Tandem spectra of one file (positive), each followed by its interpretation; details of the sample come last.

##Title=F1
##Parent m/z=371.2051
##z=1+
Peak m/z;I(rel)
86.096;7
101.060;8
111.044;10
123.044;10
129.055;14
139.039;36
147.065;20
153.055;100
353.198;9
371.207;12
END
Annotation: Likely metal adduct ion. It comes off at 244 s.

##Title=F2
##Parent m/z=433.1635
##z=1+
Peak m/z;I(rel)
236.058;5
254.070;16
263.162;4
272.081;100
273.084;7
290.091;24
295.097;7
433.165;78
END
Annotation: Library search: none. Formula candidates: C18H29N2O8S+ (79% of fragment height). It comes off at 235 s.

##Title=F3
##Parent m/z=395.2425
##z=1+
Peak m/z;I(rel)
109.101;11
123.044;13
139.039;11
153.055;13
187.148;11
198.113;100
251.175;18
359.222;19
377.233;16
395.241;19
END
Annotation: Likely formula C22H34O6 ([M+H]+, ion C22H35O6+). It comes off at 244 s.

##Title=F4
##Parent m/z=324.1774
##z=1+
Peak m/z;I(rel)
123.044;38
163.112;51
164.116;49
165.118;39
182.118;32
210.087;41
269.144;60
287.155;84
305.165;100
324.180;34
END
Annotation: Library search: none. Formula: undetermined. Low-mass fragments fit 123.044 C7H7O2+. It comes off at 234 s.

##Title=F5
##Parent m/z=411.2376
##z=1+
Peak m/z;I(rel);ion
107.086;35;C8H11+
109.101;36;C8H13+
123.080;53;C8H11O+
133.101;37;C10H13+
139.039;42;C7H7O3+
221.153;33;C14H21O2+
253.155;40;
257.150;100;
265.191;87;
411.240;38;C22H35O7+ precursor
END
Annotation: Likely formula C22H34O7 ([M+H]+, ion C22H35O7+). It comes off at 243 s.

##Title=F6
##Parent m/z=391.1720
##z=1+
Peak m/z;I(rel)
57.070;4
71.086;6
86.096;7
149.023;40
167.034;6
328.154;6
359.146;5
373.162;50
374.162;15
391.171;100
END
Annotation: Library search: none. Formula candidates: C16H27N2O9+ (77% of fragment height). Mass differences fit H2O to 373.162. Low-mass fragments fit 86.096 C5H12N+, 71.086 C5H11+, 57.070 C4H9+. It comes off at 242 s.

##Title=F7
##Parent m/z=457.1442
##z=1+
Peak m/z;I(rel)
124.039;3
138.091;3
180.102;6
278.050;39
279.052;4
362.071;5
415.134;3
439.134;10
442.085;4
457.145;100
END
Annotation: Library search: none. Formula candidates: C19H25N2O11+ (80% of fragment height). Mass differences fit H2O to 439.134. Low-mass fragments fit 138.091 C8H12NO+, 124.039 C6H6NO2+. It comes off at 235 s.

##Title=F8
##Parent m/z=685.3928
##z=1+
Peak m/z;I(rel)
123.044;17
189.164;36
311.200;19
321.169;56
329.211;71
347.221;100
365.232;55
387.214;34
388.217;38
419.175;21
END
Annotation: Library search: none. Formula: undetermined. Low-mass fragments fit 123.044 C7H7O2+. It comes off at 233 s.

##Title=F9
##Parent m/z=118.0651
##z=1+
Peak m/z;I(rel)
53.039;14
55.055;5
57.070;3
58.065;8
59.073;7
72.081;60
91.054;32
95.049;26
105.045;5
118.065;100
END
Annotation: Ion formula probably C8H8N+. It comes off at 243 s.

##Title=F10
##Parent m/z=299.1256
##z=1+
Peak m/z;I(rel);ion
145.062;45;C8H10NaO+
146.066;2;
177.052;43;C8H10NaO3+
178.056;2;
211.112;3;C15H15O+ loss of CH5NaO3
239.106;4;C16H15O2+ loss of H5NaO2
253.122;2;
271.133;4;
281.117;3;
299.125;100;C16H20NaO4+ precursor
END
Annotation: Likely formula C16H20O4 ([M+Na]+, ion C16H20NaO4+). It comes off at 236 s.

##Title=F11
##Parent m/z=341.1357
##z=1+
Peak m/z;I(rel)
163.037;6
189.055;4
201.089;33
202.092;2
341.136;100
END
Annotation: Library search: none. Formula candidates: C18H22NaO5+ (89% of fragment height). It comes off at 238 s.

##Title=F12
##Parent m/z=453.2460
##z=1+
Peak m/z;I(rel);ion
287.070;7;
315.065;6;
316.072;4;
403.209;100;
404.212;14;
435.054;8;
435.237;20;C22H36NaO7+ loss of H2O
END
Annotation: Ion formula probably C22H38NaO8+. It comes off at 237 s.

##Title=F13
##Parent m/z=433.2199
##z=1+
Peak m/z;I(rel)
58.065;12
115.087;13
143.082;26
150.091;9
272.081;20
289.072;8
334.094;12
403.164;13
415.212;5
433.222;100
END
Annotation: Ion formula probably C22H34NaO7+. Another ion of the same compound would help confirm this. It comes off at 242 s.

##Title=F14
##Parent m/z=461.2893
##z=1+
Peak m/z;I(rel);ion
85.065;10;C5H9O+
311.201;21;C21H27O2+
337.216;23;
389.247;14;C27H33O2+ loss of H8O4
407.258;53;C27H35O3+ loss of 3 H2O
408.261;11;
425.269;100;C27H37O4+ loss of 2 H2O
426.272;18;
443.279;33;C27H39O5+ loss of H2O
461.290;68;C27H41O6+ precursor
END
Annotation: Likely formula C27H40O6 ([M+H]+, ion C27H41O6+). Likely class: Steroids and steroid derivatives. It comes off at 241 s.

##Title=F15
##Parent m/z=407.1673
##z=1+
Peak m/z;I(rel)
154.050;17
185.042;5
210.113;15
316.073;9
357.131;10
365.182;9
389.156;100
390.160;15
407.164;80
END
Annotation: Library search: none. Formula: undetermined. Mass differences fit H2O to 389.156. Low-mass fragments fit 154.050 C7H8NO3+. It comes off at 238 s.

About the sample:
Sample origin: Alternaria
MS platform: Q Exactive
Study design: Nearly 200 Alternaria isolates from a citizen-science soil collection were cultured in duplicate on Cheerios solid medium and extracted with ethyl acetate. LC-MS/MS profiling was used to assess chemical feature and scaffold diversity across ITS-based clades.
Extract: ethyl acetate
Material: fungal culture extract
Method: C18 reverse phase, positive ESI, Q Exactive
Time: 3 weeks
Title: Chemical and Genetic Fungal Diversity
